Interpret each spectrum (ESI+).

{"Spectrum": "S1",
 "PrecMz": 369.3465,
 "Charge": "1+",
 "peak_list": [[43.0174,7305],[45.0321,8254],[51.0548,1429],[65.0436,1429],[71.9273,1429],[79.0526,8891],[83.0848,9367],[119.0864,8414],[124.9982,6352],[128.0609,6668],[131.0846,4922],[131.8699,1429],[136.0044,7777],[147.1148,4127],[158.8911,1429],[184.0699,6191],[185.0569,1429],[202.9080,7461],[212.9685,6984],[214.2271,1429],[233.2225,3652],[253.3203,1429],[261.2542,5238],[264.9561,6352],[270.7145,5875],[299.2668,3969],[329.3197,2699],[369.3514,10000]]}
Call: Formula candidates: C22H45N2O2+, score 0.28; C27H45+, score 0.22. By mass alone: 83.0848 C6H11+, 45.0321 C2H5O+, 43.0174 C2H3O+. Eluted at 14.3 min. Energy setting: 20.

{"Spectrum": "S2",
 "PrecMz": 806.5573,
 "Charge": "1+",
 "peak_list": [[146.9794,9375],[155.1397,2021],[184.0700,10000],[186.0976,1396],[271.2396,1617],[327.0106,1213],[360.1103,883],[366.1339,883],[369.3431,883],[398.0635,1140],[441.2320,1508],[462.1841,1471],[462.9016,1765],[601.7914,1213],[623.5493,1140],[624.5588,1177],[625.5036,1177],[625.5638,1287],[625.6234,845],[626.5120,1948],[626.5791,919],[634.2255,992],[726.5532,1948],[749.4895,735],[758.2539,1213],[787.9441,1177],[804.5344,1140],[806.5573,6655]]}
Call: Ion formula C46H81NO8P+; adduct and structure open. A better scan would help confirm this. Eluted at 14.3 min. Energy setting: 20.

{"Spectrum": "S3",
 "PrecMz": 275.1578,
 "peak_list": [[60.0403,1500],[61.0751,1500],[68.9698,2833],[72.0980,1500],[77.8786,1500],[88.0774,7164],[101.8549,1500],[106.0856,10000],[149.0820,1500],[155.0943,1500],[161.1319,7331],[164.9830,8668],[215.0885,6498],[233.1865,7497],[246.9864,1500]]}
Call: Ion formula probably C12H23N2O5+. The call may need more than this one scan. Some main peaks are unassigned, so the spectrum may be mixed. Eluted at 14.3 min. Energy setting: 20.

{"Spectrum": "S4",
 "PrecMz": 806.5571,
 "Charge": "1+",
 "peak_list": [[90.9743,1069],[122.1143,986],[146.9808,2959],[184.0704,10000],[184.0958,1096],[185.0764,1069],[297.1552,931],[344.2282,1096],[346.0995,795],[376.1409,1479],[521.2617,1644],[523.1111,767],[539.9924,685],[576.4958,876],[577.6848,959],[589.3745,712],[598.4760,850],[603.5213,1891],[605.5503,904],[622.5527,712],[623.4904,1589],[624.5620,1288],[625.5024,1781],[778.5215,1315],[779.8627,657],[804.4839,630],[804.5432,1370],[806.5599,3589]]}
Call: Tentatively the lipid PC 38:6 (C46H80NO8P, [M+H]+). A better scan would help confirm this. Estimated probability 0.68. Eluted at 14.3 min. Energy setting: 20.
Assigned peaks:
184.0704 C5H15NO4P+
184.0958 C9H14NO3+
521.2617 C28H42O7P+
576.4958 C36H66NO4+
605.5503 C39H73O4+
806.5599 precursor

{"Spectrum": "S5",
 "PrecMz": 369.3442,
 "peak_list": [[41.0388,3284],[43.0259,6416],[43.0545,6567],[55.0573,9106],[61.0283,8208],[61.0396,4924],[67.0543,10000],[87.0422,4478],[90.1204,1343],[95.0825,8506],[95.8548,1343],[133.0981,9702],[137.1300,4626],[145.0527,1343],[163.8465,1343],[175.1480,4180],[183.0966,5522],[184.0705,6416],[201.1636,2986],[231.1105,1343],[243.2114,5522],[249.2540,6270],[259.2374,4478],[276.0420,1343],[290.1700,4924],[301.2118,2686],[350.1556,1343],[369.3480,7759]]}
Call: By mass alone: 87.0422 C4H7O2+, 61.0283 C2H5O2+, 43.0545 C3H7+, 41.0388 C3H5+. Eluted at 14.3 min. Energy setting: 20.

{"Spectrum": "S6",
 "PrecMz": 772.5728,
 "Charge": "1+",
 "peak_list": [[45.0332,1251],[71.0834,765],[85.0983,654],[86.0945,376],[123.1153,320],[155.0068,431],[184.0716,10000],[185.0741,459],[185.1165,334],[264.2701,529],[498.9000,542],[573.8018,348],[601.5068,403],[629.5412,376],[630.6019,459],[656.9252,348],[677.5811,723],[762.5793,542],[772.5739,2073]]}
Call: Ion formula probably C43H83NO8P+. Eluted at 14.3 min. Energy setting: 20.
Assigned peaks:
45.0332 C2H5O+
71.0834 C5H11+
184.0716 C5H15NO4P+
264.2701 C18H34N+
772.5739 precursor

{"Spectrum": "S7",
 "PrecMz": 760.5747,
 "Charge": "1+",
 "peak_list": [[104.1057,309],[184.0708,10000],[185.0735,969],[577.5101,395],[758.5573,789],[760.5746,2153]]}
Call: Ion C42H83NO8P+, likely [M+H]+ of C42H82NO8P; structure open. Class: Glycerophospholipids. A better scan would help confirm this. Estimated probability 0.81. Eluted at 14.3 min. Energy setting: 20.
Assigned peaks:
184.0708 C5H15NO4P+
760.5746 precursor

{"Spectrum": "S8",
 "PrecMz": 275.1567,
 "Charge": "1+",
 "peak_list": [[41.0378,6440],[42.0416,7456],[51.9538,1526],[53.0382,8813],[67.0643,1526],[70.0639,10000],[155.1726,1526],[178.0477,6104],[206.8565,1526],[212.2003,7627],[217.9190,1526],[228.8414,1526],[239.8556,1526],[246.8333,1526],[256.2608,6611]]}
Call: By mass alone: 70.0639 C4H8N+, 41.0378 C3H5+. Possible markers: 70.0639 (proline immonium). Eluted at 14.3 min. Energy setting: 20.

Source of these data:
Source: Homo sapiens
Instrument: Bruker TIMS tof MS
Material: urine
Extract: untreated raw urine
Sample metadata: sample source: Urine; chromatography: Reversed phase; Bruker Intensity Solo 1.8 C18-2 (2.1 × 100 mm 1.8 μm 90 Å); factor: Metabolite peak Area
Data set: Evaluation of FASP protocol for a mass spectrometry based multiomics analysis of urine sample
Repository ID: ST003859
